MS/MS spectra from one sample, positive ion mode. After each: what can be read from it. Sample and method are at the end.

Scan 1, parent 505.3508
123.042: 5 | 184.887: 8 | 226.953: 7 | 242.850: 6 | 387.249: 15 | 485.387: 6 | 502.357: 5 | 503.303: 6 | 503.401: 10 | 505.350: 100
Best ion formula, uncertain: C30H49O6+. It comes off at 9.5 min.

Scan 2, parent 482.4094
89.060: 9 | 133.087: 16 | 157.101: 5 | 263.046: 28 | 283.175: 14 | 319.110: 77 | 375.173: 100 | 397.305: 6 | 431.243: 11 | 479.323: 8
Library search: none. Formula: undetermined. Low-mass fragments fit 157.101 C12H13+, 89.060 C4H9O2+. It comes off at 8.2 min.

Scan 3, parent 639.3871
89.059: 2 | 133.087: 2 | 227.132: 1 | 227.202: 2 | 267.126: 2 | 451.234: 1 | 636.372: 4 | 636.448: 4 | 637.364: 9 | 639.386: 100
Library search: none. Formula: undetermined. Low-mass fragments fit 89.059 C4H9O2+. It comes off at 7.5 min.

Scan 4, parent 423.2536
134.984: 20 (C3H4O4P+) | 135.988: 2 | 152.995: 29 (C3H6O5P+) | 162.980: 38 (C4H4O5P+) | 180.991: 100 (C4H6O6P+) | 181.995: 4 | 199.001: 7 | 237.055: 3
Tentatively dibutyl 2-dibutoxyphosphorylbutanedioate, CCCCOC(=O)CC(C(=O)OCCCC)P(=O)(OCCCC)OCCCC (C20H39O7P, [M+H]+). Estimated probability 0.64. It comes off at 8.1 min.
Candidates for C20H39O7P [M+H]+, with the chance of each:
dibutyl 2-dibutoxyphosphorylbutanedioate, CCCCOC(=O)CC(C(=O)OCCCC)P(=O)(OCCCC)OCCCC 64%
not listed 36%

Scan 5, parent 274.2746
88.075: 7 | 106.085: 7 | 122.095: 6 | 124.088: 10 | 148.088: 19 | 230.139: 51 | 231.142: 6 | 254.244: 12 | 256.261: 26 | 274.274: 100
Ion formula C16H36NO2+; adduct and structure open. It comes off at 13.1 min.

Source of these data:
Species: Homo sapiens
Acquired on: maXis
Preparation in this study: C18 reversed-phase UPLC coupled to a Bruker Daltonics maXis Impact QTOF mass spectrometer for untargeted metabolomics.
Method: C18 RP-UPLC, Bruker maXis Impact
Dataset: ONR Fecal match - ONR Plasma match
Tags: human feces, human plasma
